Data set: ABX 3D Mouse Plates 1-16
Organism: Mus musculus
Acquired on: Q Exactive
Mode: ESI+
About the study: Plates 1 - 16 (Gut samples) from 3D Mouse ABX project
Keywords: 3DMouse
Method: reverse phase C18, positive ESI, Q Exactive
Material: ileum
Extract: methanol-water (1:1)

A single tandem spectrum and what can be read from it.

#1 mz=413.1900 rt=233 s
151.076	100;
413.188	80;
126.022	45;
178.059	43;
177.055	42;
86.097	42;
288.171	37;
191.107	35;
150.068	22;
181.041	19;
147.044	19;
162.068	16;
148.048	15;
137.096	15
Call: By mass alone: 137.096 C9H13O+, 86.097 C5H12N+. Possible markers: 86.097 (leucine or isoleucine immonium). Formula: undetermined. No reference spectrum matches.
